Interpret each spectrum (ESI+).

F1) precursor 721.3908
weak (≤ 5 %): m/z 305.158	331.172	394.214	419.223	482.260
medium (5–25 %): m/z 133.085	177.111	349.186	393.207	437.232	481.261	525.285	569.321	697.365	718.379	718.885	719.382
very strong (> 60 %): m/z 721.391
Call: Ion formula probably C43H53N4O6+. A better scan would help confirm this. Confidence 0.64. Elutes at 298 s.
Assigned peaks: m/z 331.172 C14H25N3O6+•; m/z 349.186 C17H25N4O4+; m/z 394.214 C28H28NO+; m/z 419.223 C28H27N4+; m/z 481.261 C35H33N2+; m/z 721.391 precursor

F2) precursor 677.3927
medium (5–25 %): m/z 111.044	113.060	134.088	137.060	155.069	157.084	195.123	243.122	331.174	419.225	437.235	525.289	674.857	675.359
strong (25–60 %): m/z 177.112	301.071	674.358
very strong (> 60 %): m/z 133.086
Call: Low-mass fragments fit 137.060 C8H9O2+, 133.086 C6H13O3+, 113.060 C6H9O2+, 111.044 C6H7O2+. Elutes at 299 s.

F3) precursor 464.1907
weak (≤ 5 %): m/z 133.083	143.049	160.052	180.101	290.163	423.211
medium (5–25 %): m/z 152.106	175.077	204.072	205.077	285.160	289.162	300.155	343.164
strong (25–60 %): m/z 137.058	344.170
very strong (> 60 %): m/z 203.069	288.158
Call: Ion C23H30NO9+, likely [M+H]+ of C23H29NO9; structure open. Class: Organooxygen compounds. Confidence 0.89. Elutes at 300 s.
Assigned peaks: m/z 137.058 C8H9O2+; m/z 143.049 C10H7O+; m/z 152.106 C9H14NO+; m/z 180.101 C10H14NO2+; m/z 203.069 C12H11O3+; m/z 288.158 C17H22NO3+; m/z 344.170 C16H26NO7+
Chance of each structure for C23H29NO9 [M+H]+: 20% COc1cc(C=CC=CC(=O)N2CCCCC2)ccc1OC1OC(C(=O)O)C(O)C(O)C1O (in silico); 80% other

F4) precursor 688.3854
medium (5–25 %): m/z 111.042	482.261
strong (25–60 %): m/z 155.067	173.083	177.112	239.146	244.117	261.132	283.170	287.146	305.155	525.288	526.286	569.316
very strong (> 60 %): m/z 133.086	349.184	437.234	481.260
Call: Low-mass fragments fit 133.086 C6H13O3+. Elutes at 301 s.

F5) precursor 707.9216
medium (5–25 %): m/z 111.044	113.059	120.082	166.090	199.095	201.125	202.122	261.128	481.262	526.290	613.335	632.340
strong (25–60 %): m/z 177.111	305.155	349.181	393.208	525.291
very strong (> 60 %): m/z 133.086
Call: Low-mass fragments fit 133.086 C6H13O3+, 111.044 C6H7O2+. Elutes at 305 s.

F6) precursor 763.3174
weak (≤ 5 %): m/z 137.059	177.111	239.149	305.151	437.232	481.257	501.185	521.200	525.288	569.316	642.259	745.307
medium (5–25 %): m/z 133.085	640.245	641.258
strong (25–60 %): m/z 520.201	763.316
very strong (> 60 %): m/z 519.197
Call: Ion formula probably C39H47N4O12+. Class: Tetrapyrroles and derivatives. A better scan would help confirm this. Confidence 0.72. Elutes at 306 s.
Assigned peaks: m/z 133.085 C6H13O3+; m/z 640.245 C32H38N3O11+; m/z 763.316 precursor

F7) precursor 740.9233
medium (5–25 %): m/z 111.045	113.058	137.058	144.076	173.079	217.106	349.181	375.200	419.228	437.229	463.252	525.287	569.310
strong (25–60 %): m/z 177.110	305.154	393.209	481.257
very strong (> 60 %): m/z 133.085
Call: Low-mass fragments fit 144.076 C5H10N3O2+. Elutes at 307 s.

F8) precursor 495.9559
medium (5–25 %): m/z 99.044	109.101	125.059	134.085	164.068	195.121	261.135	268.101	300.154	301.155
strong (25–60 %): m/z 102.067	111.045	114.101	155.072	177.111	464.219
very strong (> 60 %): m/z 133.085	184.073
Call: Low-mass fragments fit 109.101 C8H13+, 99.044 C5H7O2+. Elutes at 309 s.

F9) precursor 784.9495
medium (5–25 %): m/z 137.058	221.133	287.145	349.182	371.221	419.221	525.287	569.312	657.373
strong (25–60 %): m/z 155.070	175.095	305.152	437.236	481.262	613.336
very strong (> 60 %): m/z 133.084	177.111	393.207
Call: Low-mass fragments fit 155.070 C8H11O3+. Elutes at 312 s.

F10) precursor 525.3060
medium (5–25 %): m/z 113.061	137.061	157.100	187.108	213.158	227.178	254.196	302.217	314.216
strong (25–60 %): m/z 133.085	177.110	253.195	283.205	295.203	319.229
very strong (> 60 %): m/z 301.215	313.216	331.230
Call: Low-mass fragments fit 157.100 C12H13+. Elutes at 314 s.

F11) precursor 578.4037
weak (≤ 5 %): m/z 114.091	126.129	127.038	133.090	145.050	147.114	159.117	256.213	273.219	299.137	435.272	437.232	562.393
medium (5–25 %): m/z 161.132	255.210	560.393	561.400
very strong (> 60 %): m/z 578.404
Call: [M+H]+ of C33H55NO7; a weak lead is CC1CCC2(NC1)OC1CC3C4CCC5CC(OC6OC(CO)C(O)C(O)C6O)CCC5(C)C4CCC3(C)C1C2C or something close to it. Class: Steroids and steroid derivatives. Confidence 0.68. Elutes at 318 s.
Assigned peaks: m/z 114.091 C6H12NO+; m/z 127.038 C6H7O3+; m/z 159.117 C12H15+; m/z 161.132 C12H17+; m/z 255.210 C19H27+; m/z 273.219 C19H29O+; m/z 435.272 C25H39O6+; m/z 560.393 C33H54NO6+ loss of H2O; m/z 561.400 C33H55NO6+•; m/z 578.404 precursor
Chance of each structure for C33H55NO7 [M+H]+: 68% CC1CCC2(NC1)OC1CC3C4CCC5CC(OC6OC(CO)C(O)C(O)C6O)CCC5(C)C4CCC3(C)C1C2C; 32% other

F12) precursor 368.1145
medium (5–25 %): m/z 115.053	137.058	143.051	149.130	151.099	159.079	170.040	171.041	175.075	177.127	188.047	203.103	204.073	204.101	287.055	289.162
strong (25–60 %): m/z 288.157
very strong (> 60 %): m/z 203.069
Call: Mass differences fit SO3 to 288.157. Low-mass fragments fit 115.053 C9H7+. Elutes at 324 s.

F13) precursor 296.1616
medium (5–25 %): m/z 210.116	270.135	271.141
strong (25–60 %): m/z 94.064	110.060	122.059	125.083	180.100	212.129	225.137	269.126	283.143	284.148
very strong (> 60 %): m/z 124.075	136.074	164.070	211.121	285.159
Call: Low-mass fragments fit 94.064 C6H8N+. Elutes at 325 s.

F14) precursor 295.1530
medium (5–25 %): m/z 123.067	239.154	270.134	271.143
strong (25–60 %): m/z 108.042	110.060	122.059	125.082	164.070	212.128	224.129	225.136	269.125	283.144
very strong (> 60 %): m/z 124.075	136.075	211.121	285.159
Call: Ion formula probably C16H23O5+. The call may need more than this one scan. Some main peaks are unassigned, so the spectrum may be mixed. Elutes at 326 s.

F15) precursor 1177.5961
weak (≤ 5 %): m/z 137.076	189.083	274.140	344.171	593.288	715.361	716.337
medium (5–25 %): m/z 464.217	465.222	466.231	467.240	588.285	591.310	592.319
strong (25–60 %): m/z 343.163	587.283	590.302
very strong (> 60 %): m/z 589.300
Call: Ion formula C66H81N8O12+; adduct and structure open. This ion alone may not settle the call. Some main peaks are unassigned, so the spectrum may be mixed. Elutes at 327 s.

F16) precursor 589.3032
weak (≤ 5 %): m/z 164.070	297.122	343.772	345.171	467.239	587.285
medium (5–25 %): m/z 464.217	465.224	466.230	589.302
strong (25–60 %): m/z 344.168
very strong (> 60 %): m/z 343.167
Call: [M+H]+ of C33H40N4O6; best candidate, uncertain: C=CC1=C(C)C(CC2=NC(=Cc3[nH]c(CC4NC(=O)C(C)=C4CC)c(C)c3CCC(=O)O)C(CCC(=O)O)=C2C)NC1=O. Class: Tetrapyrroles and derivatives. Confidence 0.59. Elutes at 328 s.
Assigned peaks: m/z 343.167 C24H23O2+; m/z 465.224 C28H33O6+; m/z 466.230 C26H32N3O5+; m/z 589.302 precursor
Chance of each structure for C33H40N4O6 [M+H]+: 59% C=CC1=C(C)C(CC2=NC(=Cc3[nH]c(CC4NC(=O)C(C)=C4CC)c(C)c3CCC(=O)O)C(CCC(=O)O)=C2C)NC1=O; 41% other

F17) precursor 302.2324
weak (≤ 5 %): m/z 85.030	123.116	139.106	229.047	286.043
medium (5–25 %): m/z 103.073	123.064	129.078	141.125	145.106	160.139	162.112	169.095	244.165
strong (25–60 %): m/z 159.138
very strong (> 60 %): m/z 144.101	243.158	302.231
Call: Probably CAR 9:0, C16H31NO4, as [M+H]+. Confidence 0.76. Elutes at 336 s.
Assigned peaks: m/z 123.064 C4H11O4+; m/z 123.116 C9H15+; m/z 144.101 C7H14NO2+; m/z 159.138 C9H19O2+; m/z 162.112 C7H16NO3+; m/z 243.158 C13H23O4+ loss of C3H9N; m/z 302.231 precursor

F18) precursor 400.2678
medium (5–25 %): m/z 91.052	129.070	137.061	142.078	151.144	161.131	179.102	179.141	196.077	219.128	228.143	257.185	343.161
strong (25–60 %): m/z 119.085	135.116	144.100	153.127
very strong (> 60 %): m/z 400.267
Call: Ion formula probably C21H38NO6+. A better scan would help confirm this. Elutes at 336 s.

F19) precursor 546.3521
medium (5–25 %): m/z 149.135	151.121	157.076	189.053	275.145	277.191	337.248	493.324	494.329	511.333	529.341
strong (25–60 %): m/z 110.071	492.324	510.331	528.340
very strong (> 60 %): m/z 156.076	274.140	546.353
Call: Likely His-CA, CC(CCC(=O)NC(Cc1cnc[nH]1)C(=O)O)C1CCC2C3C(O)CC4CC(O)CCC4(C)C3CC(O)C12C or a close isomer (C30H47N3O6, [M+H]+). Class: Steroids and steroid derivatives. Confidence 0.90. Elutes at 338 s.
Assigned peaks: m/z 110.071 C5H8N3+; m/z 156.076 C6H10N3O2+; m/z 157.076 C10H9N2+; m/z 189.053 C11H9O3+; m/z 277.191 C16H25N2O2+; m/z 337.248 C19H33N2O3+; m/z 493.324 C27H45N2O6+ loss of C3H3N; m/z 510.331 C30H44N3O4+ loss of 2 H2O; m/z 528.340 C30H46N3O5+ loss of H2O; m/z 546.353 precursor
Chance of each structure for C30H47N3O6 [M+H]+: 48% His-CA, CC(CCC(=O)NC(Cc1cnc[nH]1)C(=O)O)C1CCC2C3C(O)CC4CC(O)CCC4(C)C3CC(O)C12C; 52% other

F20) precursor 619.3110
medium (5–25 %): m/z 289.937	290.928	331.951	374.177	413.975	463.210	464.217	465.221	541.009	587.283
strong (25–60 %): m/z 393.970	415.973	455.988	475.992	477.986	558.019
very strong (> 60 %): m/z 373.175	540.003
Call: Ion C34H43N4O7+, likely [M+H]+ of C34H42N4O7; structure open. Some main peaks are unassigned, so the spectrum may be mixed. Elutes at 341 s.

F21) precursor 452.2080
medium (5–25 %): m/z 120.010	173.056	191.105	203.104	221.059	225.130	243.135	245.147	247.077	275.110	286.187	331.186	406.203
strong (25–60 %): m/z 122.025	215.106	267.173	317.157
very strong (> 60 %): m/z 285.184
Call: Ion C23H34NO6S+, likely [M+H]+ of C23H33NO6S; structure open. Confidence 0.89. Elutes at 342 s.
Assigned peaks: m/z 191.105 C12H15O2+; m/z 215.106 C14H15O2+; m/z 221.059 C15H9O2+; m/z 225.130 C13H21OS+; m/z 243.135 C16H19O2+; m/z 247.077 C14H15O2S+; m/z 267.173 C19H23O+; m/z 275.110 C16H19O2S+; m/z 285.184 C19H25O2+; m/z 317.157 C19H25O2S+; m/z 406.203 C22H32NO4S+ loss of CH2O2

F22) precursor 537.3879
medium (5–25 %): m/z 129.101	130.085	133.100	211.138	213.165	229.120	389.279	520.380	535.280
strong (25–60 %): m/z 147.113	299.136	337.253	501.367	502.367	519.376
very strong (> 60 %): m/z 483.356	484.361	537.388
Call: Likely Lys-CA, CC(CCC(=O)NC(CCCCN)C(=O)O)C1CCC2C3C(O)CC4CC(O)CCC4(C)C3CC(O)C12C or a close isomer (C30H52N2O6, [M+H]+). Class: Steroids and steroid derivatives. Confidence 0.83. Elutes at 342 s.
Assigned peaks: m/z 129.101 C6H13N2O+; m/z 130.085 C6H12NO2+; m/z 133.100 C10H13+; m/z 147.113 C6H15N2O2+; m/z 299.136 C14H21NO6+•; m/z 389.279 C23H37N2O3+; m/z 483.356 C30H47N2O3+ loss of 3 H2O; m/z 484.361 C27H50NO6+ loss of C3H3N; m/z 501.367 C30H49N2O4+ loss of 2 H2O; m/z 519.376 C30H51N2O5+ loss of H2O; m/z 537.388 precursor
Chance of each structure for C30H52N2O6 [M+H]+: 25% Lys-CA, CC(CCC(=O)NC(CCCCN)C(=O)O)C1CCC2C3C(O)CC4CC(O)CCC4(C)C3CC(O)C12C; 75% other

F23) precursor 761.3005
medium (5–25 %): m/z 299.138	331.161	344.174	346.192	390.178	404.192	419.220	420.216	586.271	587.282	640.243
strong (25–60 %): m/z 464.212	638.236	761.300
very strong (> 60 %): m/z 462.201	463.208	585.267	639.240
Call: Ion formula probably C39H45N4O12+. A better scan would help confirm this. Confidence 0.73. Elutes at 343 s.
Assigned peaks: m/z 299.138 C17H19N2O3+; m/z 331.161 C13H23N4O6+; m/z 344.174 C22H22N3O+; m/z 390.178 C23H24N3O3+; m/z 462.201 C26H28N3O5+; m/z 761.300 precursor
Chance of each structure for C39H44N4O12 [M+H]+: 15% Bilirubin glucuronide, C=CC1=C(C)C(=Cc2[nH]c(Cc3[nH]c(C=C4NC(=O)C(C)=C4C=C)c(C)c3CCC(=O)O)c(CCC(=O)OC3OC(C(=O)O)C(O)C(O)C3O)c2C)NC1=O; 8% mono(glucosyluronic acid)bilirubin, C=CC1=C(C)C(=Cc2[nH]c(Cc3[nH]c(C=C4NC(=O)C(C)=C4C=C)c(C)c3CCC(=O)OC3OC(C(=O)O)C(O)C(O)C3O)c(CCC(=O)O)c2C)NC1=O; 3% C=CC1=C(C)C(=Cc2[nH]c(Cc3[nH]c(C=C4NC(=O)C(C)=C4C=C)c(C)c3CCC(=O)O)c(CCC(=O)OC3C(O)OC(C(=O)O)C(O)C3O)c2C)NC1=O; 3% C=CC1=C(C)C(=CC2=NC(Cc3[nH]c(C=C4NC(=O)C(C)=C4C=C)c(C)c3CCC(=O)OC3OC(C(=O)O)C(O)C(O)C3O)C(CCC(=O)O)=C2C)NC1=O; 71% other

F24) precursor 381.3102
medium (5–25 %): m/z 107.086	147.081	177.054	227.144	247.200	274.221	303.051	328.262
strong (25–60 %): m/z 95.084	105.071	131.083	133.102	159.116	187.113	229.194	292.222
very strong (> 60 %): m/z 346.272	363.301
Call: Ion formula probably C22H41N2O3+. A better scan would help confirm this. Elutes at 344 s.

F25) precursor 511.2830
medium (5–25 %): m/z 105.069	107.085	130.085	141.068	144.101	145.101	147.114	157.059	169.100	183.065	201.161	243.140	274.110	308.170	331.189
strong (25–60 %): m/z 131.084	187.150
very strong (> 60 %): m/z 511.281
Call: Ion C26H43N2O6S+, likely [M+H]+ of C26H42N2O6S; structure open. A better scan would help confirm this. Confidence 0.71. Elutes at 345 s.
Assigned peaks: m/z 105.069 C8H9+; m/z 107.085 C8H11+; m/z 131.084 C10H11+; m/z 144.101 C7H14NO2+; m/z 145.101 C11H13+; m/z 169.100 C13H13+; m/z 183.065 C9H11O4+; m/z 187.150 C11H23S+; m/z 243.140 C13H23O2S+; m/z 274.110 C12H20NO4S+; m/z 308.170 C16H24N2O4+•; m/z 331.189 C20H27O4+; m/z 511.281 precursor
Chance of each structure for C26H42N2O6S [M+H]+: 25% Leukotriene d4 methyl ester, CCCCCC=CCC=CC=CC=CC(SCC(N)C(=O)NCC(=O)O)C(O)CCCC(=O)OC; 75% other

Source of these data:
Organisms in the study include: Homo sapiens, Rattus norvegicus
Mass spectrometer: maXis
Preparation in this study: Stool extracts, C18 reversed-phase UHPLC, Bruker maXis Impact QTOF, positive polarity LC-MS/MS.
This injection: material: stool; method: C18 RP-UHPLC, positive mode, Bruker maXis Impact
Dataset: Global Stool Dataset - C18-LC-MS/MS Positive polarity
Tags: Stool
Accession: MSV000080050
